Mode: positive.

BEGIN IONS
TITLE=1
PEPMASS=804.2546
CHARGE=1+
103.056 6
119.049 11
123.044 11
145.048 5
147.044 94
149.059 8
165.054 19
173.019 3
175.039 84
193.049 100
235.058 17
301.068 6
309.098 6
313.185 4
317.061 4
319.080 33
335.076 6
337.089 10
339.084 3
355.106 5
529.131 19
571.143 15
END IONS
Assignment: Tentatively CC(=O)OCC1=CC(O)C2C(C(=O)OC3C(OC4OC=C5C(=O)OC6C=C(CO)C4C56)OC(CO)C(O)C3O)=COC(OC3OC(CO)C(O)C(O)C3O)C12 or a related isomer (C34H42O21, [M+NH4]+). Class: Organooxygen compounds. Estimated probability 0.50. Retention time: 3.5 min.
Ranked candidates for C34H42O21 [M+NH4]+: CC(=O)OCC1=CC(O)C2C(C(=O)OC3C(OC4OC=C5C(=O)OC6C=C(CO)C4C56)OC(CO)C(O)C3O)=COC(OC3OC(CO)C(O)C(O)C3O)C12: 0.29; CC(=O)OCC1=CC2OC(=O)C3=COC(OC4OC(COC(=O)C5=COC(OC6OC(CO)C(O)C(O)C6O)C6C(CO)=CC(O)C56)C(O)C(O)C4O)C1C32 (in silico): 0.03; other: 0.68
Annotated peaks: 337.089 = C16H17O8+; 335.076 = C16H15O8+; 319.080 = C16H15O7+; 309.098 = C15H17O7+; 301.068 = C16H13O6+; 235.058 = C12H11O5+; 193.049 = C10H9O4+; 175.039 = C10H7O3+; 165.054 = C9H9O3+; 149.059 = C9H9O2+; 147.044 = C9H7O2+; 145.048 = C6H9O4+; 123.044 = C7H7O2+; 119.049 = C8H7O+

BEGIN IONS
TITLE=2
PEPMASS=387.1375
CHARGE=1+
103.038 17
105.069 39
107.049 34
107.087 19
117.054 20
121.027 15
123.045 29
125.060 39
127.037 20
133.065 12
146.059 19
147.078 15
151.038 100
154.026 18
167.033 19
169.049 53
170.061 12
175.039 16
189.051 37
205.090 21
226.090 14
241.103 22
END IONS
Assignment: Low-mass fragments fit 117.054 C5H9O3+, 107.087 C8H11+, 105.069 C8H9+, 103.038 C4H7O3+. Formula candidates: C14H24N2NaO9+ (score 0.12, explains 96%). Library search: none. Retention time: 3.8 min.

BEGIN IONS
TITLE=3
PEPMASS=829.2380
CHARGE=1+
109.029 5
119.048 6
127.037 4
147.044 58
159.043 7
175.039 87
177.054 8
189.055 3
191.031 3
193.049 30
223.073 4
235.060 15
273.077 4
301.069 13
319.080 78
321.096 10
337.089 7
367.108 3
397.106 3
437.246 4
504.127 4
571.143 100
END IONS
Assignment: Tentatively CC(=O)OCC1=CC(O)C2C(C(=O)OC3C(OC4OC=C5C(=O)OC6C=C(COC(C)=O)C4C56)OC(CO)C(O)C3O)=COC(OC3OC(CO)C(O)C(O)C3O)C12 or a related isomer (C36H44O22, [M+H]+). Class: Organooxygen compounds. Estimated probability 0.50. Retention time: 3.8 min.
Ranked candidates for C36H44O22 [M+H]+: CC(=O)OCC1=CC(O)C2C(C(=O)OC3C(OC4OC=C5C(=O)OC6C=C(COC(C)=O)C4C56)OC(CO)C(O)C3O)=COC(OC3OC(CO)C(O)C(O)C3O)C12: 0.18; CC(=O)OCC1=CC(O)C2C(C(=O)OCC3OC(OC4OC=C5C(=O)OC6C=C(COC(C)=O)C4C56)C(O)C(O)C3O)=COC(OC3OC(CO)C(O)C(O)C3O)C12: 0.18; other: 0.64
Annotated peaks: 337.089 = C16H17O8+; 321.096 = C16H17O7+; 319.080 = C16H15O7+; 301.069 = C16H13O6+; 235.060 = C12H11O5+; 193.049 = C10H9O4+; 177.054 = C10H9O3+; 175.039 = C10H7O3+; 159.043 = C10H7O2+; 147.044 = C9H7O2+; 119.048 = C8H7O+; 109.029 = C6H5O2+

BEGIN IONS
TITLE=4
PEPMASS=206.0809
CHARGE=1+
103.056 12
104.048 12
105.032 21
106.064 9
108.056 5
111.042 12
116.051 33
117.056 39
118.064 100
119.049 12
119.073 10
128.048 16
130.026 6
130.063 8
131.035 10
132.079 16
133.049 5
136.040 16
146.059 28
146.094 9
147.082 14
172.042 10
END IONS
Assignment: Ion C11H12NO3+, likely [M+H]+ of C11H11NO3; structure open. Estimated probability 0.72. Retention time: 3.9 min.
Annotated peaks: 146.059 = C9H8NO+ (loss of C2H4O2); 136.040 = C7H6NO2+ (loss of C4H6O); 128.048 = C9H6N+ (loss of C2H6O3); 119.049 = C8H7O+ (loss of C3H5NO2); 118.064 = C8H8N+ (loss of C3H4O3); 106.064 = C7H8N+; 105.032 = C7H5O+; 104.048 = C7H6N+

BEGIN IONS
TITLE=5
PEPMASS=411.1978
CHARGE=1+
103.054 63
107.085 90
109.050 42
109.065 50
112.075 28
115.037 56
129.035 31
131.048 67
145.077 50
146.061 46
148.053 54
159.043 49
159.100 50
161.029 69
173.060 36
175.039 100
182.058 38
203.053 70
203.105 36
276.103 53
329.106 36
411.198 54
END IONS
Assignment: Best ion formula, uncertain: C19H32NaO8+. This ion alone may not settle the call. Estimated probability 0.73. Retention time: 3.5 min.
Annotated peaks: 411.198 = C19H32NaO8+ (precursor); 175.039 = C10H7O3+; 173.060 = C11H9O2+; 159.100 = C8H15O3+; 159.043 = C10H7O2+; 131.048 = C9H7O+; 115.037 = C3H8NaO3+; 109.065 = C7H9O+; 109.050 = C3H9O4+; 107.085 = C8H11+; 103.054 = C8H7+

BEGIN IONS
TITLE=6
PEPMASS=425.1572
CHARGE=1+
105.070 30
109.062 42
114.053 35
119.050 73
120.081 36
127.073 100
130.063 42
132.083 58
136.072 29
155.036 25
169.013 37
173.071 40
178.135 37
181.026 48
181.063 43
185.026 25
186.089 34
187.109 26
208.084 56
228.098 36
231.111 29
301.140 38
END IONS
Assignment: Low-mass fragments fit 120.081 C8H10N+, 105.070 C8H9+. No confident formula. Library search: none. Retention time: 3.6 min.

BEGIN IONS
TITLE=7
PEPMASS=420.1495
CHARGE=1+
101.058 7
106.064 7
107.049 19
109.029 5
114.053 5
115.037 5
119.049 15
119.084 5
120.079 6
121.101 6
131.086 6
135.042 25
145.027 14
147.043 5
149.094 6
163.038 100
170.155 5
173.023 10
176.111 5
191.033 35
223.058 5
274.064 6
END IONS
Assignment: Tentatively Apodanthoside (Not validated), COC(=O)C1=COC(OC2OC(CO)C(O)C(O)C2O)C2C(C(=O)O)C=CC12 or a related isomer (C17H22O11, [M+NH4]+). Estimated probability 0.55. Retention time: 3.7 min.
Annotated peaks: 223.058 = C11H11O5+; 191.033 = C10H7O4+; 170.155 = C10H20NO+; 163.038 = C9H7O3+; 147.043 = C9H7O2+; 145.027 = C9H5O2+; 131.086 = C10H11+; 119.084 = C9H11+; 119.049 = C8H7O+; 109.029 = C6H5O2+; 107.049 = C7H7O+; 101.058 = C5H9O2+

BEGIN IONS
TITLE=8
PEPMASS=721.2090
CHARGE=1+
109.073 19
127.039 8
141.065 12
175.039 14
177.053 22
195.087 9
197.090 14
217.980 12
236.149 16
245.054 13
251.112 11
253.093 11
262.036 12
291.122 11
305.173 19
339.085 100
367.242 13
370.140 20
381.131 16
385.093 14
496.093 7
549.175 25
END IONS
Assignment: Tentatively COc1cc(C2Oc3c(OC)cc(C=CCOC4OC(CO)C(O)C(O)C4O)cc3C2CO)ccc1OC1OC(CO)C(O)C(O)C1O or a related isomer (C32H42O16, [M+K]+). This ion alone may not settle the call. Estimated probability 0.51. Retention time: 3.8 min.
Annotated peaks: 305.173 = C18H25O4+; 253.093 = C9H17O8+; 251.112 = C10H19O7+; 195.087 = C7H15O6+; 177.053 = C10H9O3+; 175.039 = C10H7O3+; 127.039 = C6H7O3+

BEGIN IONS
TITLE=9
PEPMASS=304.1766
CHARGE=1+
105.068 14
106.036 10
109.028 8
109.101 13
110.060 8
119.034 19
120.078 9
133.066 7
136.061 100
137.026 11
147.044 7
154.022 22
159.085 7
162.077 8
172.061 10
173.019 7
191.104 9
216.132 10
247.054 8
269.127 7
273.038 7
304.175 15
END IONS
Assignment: Low-mass fragments fit 109.101 C8H13+. Formula candidates: C14H26NO6+ (score 0.33, explains 60%). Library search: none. Retention time: 3.7 min.

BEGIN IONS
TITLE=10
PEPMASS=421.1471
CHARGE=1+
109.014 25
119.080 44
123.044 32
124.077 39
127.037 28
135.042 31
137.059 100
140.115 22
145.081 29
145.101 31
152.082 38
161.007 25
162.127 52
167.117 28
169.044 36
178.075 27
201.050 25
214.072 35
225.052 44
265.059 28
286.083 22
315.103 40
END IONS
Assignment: Low-mass fragments fit 162.127 C11H16N+, 145.101 C11H13+, 119.080 C4H11N2O2+. No confident formula. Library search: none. Retention time: 3.7 min.

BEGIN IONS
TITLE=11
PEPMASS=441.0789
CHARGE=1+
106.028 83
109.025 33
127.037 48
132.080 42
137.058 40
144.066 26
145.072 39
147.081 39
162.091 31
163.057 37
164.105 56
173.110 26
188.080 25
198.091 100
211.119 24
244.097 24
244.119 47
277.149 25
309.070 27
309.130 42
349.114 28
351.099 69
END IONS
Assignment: Ion formula C17H22KO11+; adduct and structure open. This ion alone may not settle the call. Much of the strong signal is not assigned to this ion. Retention time: 3.6 min.

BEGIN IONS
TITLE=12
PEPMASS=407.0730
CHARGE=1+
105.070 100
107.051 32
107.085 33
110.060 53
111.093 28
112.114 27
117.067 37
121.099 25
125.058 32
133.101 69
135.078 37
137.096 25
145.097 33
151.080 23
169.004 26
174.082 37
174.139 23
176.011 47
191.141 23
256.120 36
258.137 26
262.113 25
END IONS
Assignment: Low-mass fragments fit 105.070 C8H9+. Formula candidates: C18H19N2O5S2+ (score 0.12, explains 86%). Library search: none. Retention time: 3.7 min.

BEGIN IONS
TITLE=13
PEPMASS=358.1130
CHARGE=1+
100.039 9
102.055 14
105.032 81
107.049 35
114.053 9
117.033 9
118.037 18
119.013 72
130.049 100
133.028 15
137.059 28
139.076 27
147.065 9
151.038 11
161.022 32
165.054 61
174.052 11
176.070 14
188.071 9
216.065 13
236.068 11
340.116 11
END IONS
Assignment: Ion C15H20NO9+, likely [M+H]+ of C15H19NO9; structure open. Estimated probability 0.85. Retention time: 3.6 min.
Annotated peaks: 216.065 = C12H10NO3+; 188.071 = C11H10NO2+; 176.070 = C10H10NO2+; 165.054 = C9H9O3+; 161.022 = C9H5O3+; 151.038 = C8H7O3+; 147.065 = C6H11O4+; 139.076 = C8H11O2+; 137.059 = C8H9O2+; 133.028 = C8H5O2+; 130.049 = C5H8NO3+; 117.033 = C8H5O+; 114.053 = C5H8NO2+; 107.049 = C7H7O+; 105.032 = C7H5O+; 102.055 = C4H8NO2+; 100.039 = C4H6NO2+

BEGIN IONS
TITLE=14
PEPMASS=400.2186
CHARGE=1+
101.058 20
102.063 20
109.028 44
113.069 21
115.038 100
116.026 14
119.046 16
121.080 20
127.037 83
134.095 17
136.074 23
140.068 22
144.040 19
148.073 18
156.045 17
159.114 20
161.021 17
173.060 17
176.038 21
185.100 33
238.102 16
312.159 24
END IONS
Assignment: Low-mass fragments fit 115.038 C5H7O3+. No confident formula. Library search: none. Retention time: 3.7 min.

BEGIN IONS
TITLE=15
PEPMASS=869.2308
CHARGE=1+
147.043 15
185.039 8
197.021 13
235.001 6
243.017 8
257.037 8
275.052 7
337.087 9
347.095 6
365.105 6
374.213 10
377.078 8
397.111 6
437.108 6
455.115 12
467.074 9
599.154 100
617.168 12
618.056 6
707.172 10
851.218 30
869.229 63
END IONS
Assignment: Mass differences fit H2O to 851.218, C6H10O5 to 707.172. No confident formula. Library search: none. Retention time: 3.8 min.

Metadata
Organism: Oldenlandia diffusa
Instrument: 6545 Q-TOF LC/MS
Preparation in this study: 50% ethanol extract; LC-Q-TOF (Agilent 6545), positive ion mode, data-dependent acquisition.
Extract: 50% ethanol
Material: herbal medicine (traditional Chinese medicine) extract
Study: TCM BHSSC 50% EtOH extract Positive ion data
